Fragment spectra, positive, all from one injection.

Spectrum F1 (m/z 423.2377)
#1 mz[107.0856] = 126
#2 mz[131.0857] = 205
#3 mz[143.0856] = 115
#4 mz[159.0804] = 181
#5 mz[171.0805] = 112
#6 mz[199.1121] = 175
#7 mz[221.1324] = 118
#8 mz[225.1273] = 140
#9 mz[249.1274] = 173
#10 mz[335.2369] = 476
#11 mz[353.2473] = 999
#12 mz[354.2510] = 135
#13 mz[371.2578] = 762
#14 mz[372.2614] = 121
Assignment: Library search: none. No formula scored well. Low-mass fragments fit 143.0856 C11H11+, 131.0857 C10H11+, 107.0856 C8H11+. Elutes at 225 s.

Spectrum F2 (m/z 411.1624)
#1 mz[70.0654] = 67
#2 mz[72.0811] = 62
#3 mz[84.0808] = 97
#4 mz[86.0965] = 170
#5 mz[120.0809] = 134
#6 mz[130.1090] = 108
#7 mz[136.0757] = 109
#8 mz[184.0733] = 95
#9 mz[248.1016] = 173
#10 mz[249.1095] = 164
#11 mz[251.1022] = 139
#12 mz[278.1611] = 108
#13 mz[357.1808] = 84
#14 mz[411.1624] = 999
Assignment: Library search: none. No formula scored well. Neutral losses: C6H10O5 to 249.1095. Low-mass fragments fit 136.0757 C8H10NO+, 120.0809 C8H10N+, 86.0965 C5H12N+, 84.0808 C5H10N+, 72.0811 C4H10N+, 70.0654 C4H8N+. Elutes at 147 s.

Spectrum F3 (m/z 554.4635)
#1 mz[57.0703] = 317 [C4H9+]
#2 mz[64.9776] = 64
#3 mz[71.0858] = 390 [C5H11+]
#4 mz[73.0286] = 85 [C3H5O2+]
#5 mz[85.1012] = 285 [C6H13+]
#6 mz[86.1045] = 62
#7 mz[89.0597] = 999
#8 mz[91.8882] = 66
#9 mz[133.0861] = 514
#10 mz[177.1124] = 139
#11 mz[234.8409] = 58
#12 mz[493.6909] = 69
#13 mz[496.8708] = 70
#14 mz[549.2949] = 58
Assignment: [M+NH4]+ of C29H60O8; a weak lead is CCCCCCCCCCCCCCCOCCOCCOCCOCCOCCOCCOCCO or something close to it. Estimated probability 0.60. Elutes at 389 s.
Structure candidates for C29H60O8 [M+NH4]+, most likely first: 0.60 CCCCCCCCCCCCCCCOCCOCCOCCOCCOCCOCCOCCO | 0.40 not listed

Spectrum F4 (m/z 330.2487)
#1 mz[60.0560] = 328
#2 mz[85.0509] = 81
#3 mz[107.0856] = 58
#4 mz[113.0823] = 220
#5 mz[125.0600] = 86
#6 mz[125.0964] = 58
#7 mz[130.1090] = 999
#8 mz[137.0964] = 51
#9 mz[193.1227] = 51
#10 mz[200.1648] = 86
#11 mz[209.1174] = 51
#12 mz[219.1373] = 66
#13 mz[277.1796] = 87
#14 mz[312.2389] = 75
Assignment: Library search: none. No formula scored well. Low-mass fragments fit 125.0964 C8H13O+, 125.0600 C7H9O2+, 113.0823 C4H9N4+, 107.0856 C8H11+. Elutes at 191 s.

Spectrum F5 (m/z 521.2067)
#1 mz[81.0700] = 35
#2 mz[91.8892] = 30
#3 mz[109.0651] = 24
#4 mz[121.0650] = 29
#5 mz[124.0759] = 53 [C7H10NO+ (piece *N1CC(C)=C(CC)C1=O)]
#6 mz[126.0915] = 999 [C7H12NO+ (piece *N1CC(C)=C(CC)C1=O)]
#7 mz[127.0949] = 106
#8 mz[148.0603] = 24
#9 mz[167.0161] = 77 [C8H7O2S+]
#10 mz[170.0811] = 33
#11 mz[181.0972] = 75 [C9H13N2O2+ (piece *CNC(=O)N1CC(C)=C(CC)C1=O)]
#12 mz[335.1057] = 38
#13 mz[352.1321] = 213 [C16H22N3O4S+ (piece *NS(=O)(=O)c1ccc(CCNC(=O)N2CC(C)=C(CC)C2=O)cc1)]
#14 mz[353.1359] = 41
Assignment: [M+H]+ of C24H32N4O7S, probably CCC1=C(C)CN(C(=O)NCCc2ccc(S(=O)(=O)NC(=O)NC3CCC(C(=O)O)CC3)cc2)C1=O. Estimated probability 0.72. Elutes at 235 s.
Structure candidates for C24H32N4O7S [M+H]+, most likely first: 0.72 CCC1=C(C)CN(C(=O)NCCc2ccc(S(=O)(=O)NC(=O)NC3CCC(C(=O)O)CC3)cc2)C1=O | 0.28 not listed

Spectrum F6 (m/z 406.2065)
#1 mz[85.0285] = 67 [C4H5O2+]
#2 mz[86.0964] = 830
#3 mz[107.0491] = 76 [C7H7O+]
#4 mz[109.0649] = 72 [C7H9O+]
#5 mz[131.0856] = 103 [C10H11+]
#6 mz[167.0703] = 999 [C9H11O3+]
#7 mz[168.0738] = 67
#8 mz[177.0911] = 233 [C11H13O2+]
#9 mz[193.1224] = 78 [C12H17O2+]
#10 mz[199.1806] = 400
#11 mz[209.1173] = 590 [C12H17O3+]
#12 mz[211.1327] = 69 [C12H19O3+]
#13 mz[227.1279] = 238 [C12H19O4+]
#14 mz[227.1749] = 168
Assignment: Ion formula probably C18H32NO9+. Estimated probability 0.53. Elutes at 148 s.

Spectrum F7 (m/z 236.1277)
#1 mz[71.0493] = 75 [C4H7O+ (piece *C(=O)CCC)]
#2 mz[86.0965] = 180 [C5H12N+]
#3 mz[120.0809] = 999 [C8H10N+ phenylalanine immonium]
#4 mz[121.0843] = 93
#5 mz[123.0805] = 54 [C8H11O+]
#6 mz[126.1278] = 145
#7 mz[136.1122] = 192 [C9H14N+]
#8 mz[139.0755] = 102 [C8H11O2+]
#9 mz[151.0755] = 85 [C9H11O2+ (piece *C(Cc1ccccc1)C(=O)O)]
#10 mz[153.1386] = 219
#11 mz[166.0862] = 558 [C9H12NO2+ (piece *NC(Cc1ccccc1)C(=O)O)]
#12 mz[167.0896] = 49
#13 mz[209.1649] = 367
#14 mz[219.1378] = 71
Assignment: [M+H]+ of C13H17NO3, probably Phe-C4:0, CCCC(=O)NC(Cc1ccccc1)C(=O)O. A better scan would help confirm this. Estimated probability 0.80. Elutes at 201 s.
Structure candidates for C13H17NO3 [M+H]+, most likely first: 0.80 Phe-C4:0, CCCC(=O)NC(Cc1ccccc1)C(=O)O | 0.04 2-(2-methylpropanoylamino)-3-phenylpropanoic acid, CC(C)C(=O)NC(Cc1ccccc1)C(=O)O | 0.16 not listed

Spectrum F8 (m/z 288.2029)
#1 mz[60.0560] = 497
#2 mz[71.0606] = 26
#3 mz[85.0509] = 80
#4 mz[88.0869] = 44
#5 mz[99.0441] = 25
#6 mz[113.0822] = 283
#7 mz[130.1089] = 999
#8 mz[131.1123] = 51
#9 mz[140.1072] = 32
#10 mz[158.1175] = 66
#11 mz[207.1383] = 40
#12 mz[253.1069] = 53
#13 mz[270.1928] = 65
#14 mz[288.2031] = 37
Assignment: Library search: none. Formula candidates: C12H26N5O3+ 0.88. The first would be C12H25N5O3 as [M+H]+. If C12H26N5O3+: fragment formulas: 270.1928 C12H24N5O2+, 158.1175 C8H16NO2+, 113.0822 C4H9N4+, 88.0869 C3H10N3+. Elutes at 145 s.

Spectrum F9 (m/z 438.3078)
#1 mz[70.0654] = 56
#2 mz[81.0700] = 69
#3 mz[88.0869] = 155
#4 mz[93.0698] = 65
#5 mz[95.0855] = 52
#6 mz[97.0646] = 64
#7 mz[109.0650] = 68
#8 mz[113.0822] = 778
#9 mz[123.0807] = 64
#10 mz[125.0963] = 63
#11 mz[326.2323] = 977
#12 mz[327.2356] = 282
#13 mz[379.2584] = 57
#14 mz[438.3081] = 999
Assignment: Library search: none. Formula candidates: C22H40N5O4+ 0.24. Low-mass fragments fit 125.0963 C8H13O+, 123.0807 C8H11O+, 113.0822 C4H9N4+, 109.0650 C7H9O+, 97.0646 C6H9O+, 95.0855 C7H11+, 93.0698 C7H9+, 88.0869 C3H10N3+, 81.0700 C6H9+, 70.0654 C4H8N+. Elutes at 213 s.

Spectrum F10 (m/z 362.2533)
#1 mz[81.0700] = 181 [C6H9+]
#2 mz[95.0490] = 164 [C6H7O+]
#3 mz[99.0441] = 198 [C5H7O2+]
#4 mz[109.0649] = 275 [C7H9O+]
#5 mz[123.0806] = 252 [C8H11O+]
#6 mz[125.0963] = 221 [C8H13O+]
#7 mz[133.0648] = 297 [C9H9O+]
#8 mz[137.0600] = 999 [C8H9O2+]
#9 mz[143.1070] = 260 [C8H15O2+]
#10 mz[151.0754] = 191 [C9H11O2+]
#11 mz[155.1067] = 178 [C9H15O2+]
#12 mz[163.0754] = 465 [C10H11O2+]
#13 mz[167.0705] = 262 [C9H11O3+]
#14 mz[291.1950] = 181 [C18H27O3+]
Assignment: Ion formula probably C18H36NO6+. Estimated probability 0.89. Elutes at 172 s.

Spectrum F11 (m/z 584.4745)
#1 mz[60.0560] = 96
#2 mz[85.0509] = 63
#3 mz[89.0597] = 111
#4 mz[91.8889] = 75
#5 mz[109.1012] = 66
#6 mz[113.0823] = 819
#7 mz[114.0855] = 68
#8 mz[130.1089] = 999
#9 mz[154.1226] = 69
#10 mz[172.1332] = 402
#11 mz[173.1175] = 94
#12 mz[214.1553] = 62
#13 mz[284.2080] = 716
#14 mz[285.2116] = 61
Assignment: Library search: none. Formula candidates: C31H62N5O5+ 0.08. Low-mass fragments fit 173.1175 C9H17O3+, 172.1332 C9H18NO2+, 154.1226 C9H16NO+, 113.0823 C4H9N4+, 109.1012 C8H13+, 89.0597 C4H9O2+. Elutes at 315 s.

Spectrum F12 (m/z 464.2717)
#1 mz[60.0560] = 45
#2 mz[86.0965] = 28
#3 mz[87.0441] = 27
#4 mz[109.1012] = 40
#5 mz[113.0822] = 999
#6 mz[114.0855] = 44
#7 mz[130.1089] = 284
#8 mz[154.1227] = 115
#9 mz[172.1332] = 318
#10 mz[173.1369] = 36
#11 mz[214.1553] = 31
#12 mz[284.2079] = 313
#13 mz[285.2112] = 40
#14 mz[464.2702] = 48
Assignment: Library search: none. Formula candidates: C19H38N5O8+ 0.18. Neutral losses: C6H12O6 to 284.2079. Low-mass fragments fit 172.1332 C9H18NO2+, 154.1227 C9H16NO+, 113.0822 C4H9N4+. Elutes at 153 s.

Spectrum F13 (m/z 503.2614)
#1 mz[85.0648] = 72 [C5H9O+]
#2 mz[91.8889] = 83
#3 mz[107.0855] = 86 [C8H11+]
#4 mz[109.0649] = 76 [C7H9O+]
#5 mz[125.0965] = 119 [C8H13O+]
#6 mz[261.1101] = 204 [C13H18NaO4+]
#7 mz[266.1730] = 138
#8 mz[309.1468] = 90 [C18H22NaO3+]
#9 mz[311.1616] = 129 [C18H24NaO3+]
#10 mz[362.0562] = 70
#11 mz[401.1927] = 270 [C21H30NaO6+]
#12 mz[402.1964] = 154
#13 mz[409.1465] = 72
#14 mz[503.2617] = 999 [precursor]
Assignment: Ion formula probably C26H40NaO8+. Estimated probability 0.77. Elutes at 229 s.

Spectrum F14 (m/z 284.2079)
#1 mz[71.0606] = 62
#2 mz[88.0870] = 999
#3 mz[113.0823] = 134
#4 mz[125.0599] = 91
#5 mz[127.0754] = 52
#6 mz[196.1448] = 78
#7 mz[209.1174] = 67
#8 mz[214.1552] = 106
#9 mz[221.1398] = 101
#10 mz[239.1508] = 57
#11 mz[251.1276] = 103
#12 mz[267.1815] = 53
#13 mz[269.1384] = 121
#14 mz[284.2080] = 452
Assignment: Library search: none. Formula candidates: C13H26N5O2+ 0.85. The first would be C13H25N5O2 as [M+H]+. If C13H26N5O2+: peaks explained: 267.1815 C13H23N4O2+, 239.1508 C11H19N4O2+, 214.1552 C10H20N3O2+, 196.1448 C10H18N3O+, 127.0754 C7H11O2+, 125.0599 C7H9O2+, 113.0823 C4H9N4+, 88.0870 C3H10N3+, 71.0606 C3H7N2+. Elutes at 189 s.

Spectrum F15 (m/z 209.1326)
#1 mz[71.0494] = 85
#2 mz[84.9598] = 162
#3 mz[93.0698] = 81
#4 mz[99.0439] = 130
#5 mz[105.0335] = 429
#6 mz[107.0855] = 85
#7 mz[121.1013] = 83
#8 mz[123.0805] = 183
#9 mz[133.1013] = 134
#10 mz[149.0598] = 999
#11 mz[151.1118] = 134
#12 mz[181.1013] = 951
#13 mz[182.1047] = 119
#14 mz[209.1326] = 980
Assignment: Ion formula probably C16H17+. May be an in-source fragment. Much of the strong signal is not assigned to this ion. Elutes at 240 s.

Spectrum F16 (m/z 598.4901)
#1 mz[57.0704] = 391 [C4H9+]
#2 mz[71.0857] = 345 [C5H11+]
#3 mz[73.0287] = 131 [C3H5O2+]
#4 mz[85.1012] = 348 [C6H13+]
#5 mz[89.0597] = 999
#6 mz[91.8894] = 118
#7 mz[133.0862] = 732
#8 mz[177.1121] = 139
#9 mz[253.2965] = 73
#10 mz[385.1802] = 86
#11 mz[385.9786] = 77
#12 mz[403.6788] = 76
#13 mz[464.5157] = 80
#14 mz[544.1167] = 79
Assignment: [M+NH4]+ of C31H64O9; a weak lead is CCCCCCCCCCCCCCCOCCOCCOCCOCCOCCOCCOCCOCCO or something close to it. Class: Organooxygen compounds. Estimated probability 0.61. Elutes at 389 s.
Structure candidates for C31H64O9 [M+NH4]+, most likely first: 0.61 CCCCCCCCCCCCCCCOCCOCCOCCOCCOCCOCCOCCOCCO | 0.39 not listed

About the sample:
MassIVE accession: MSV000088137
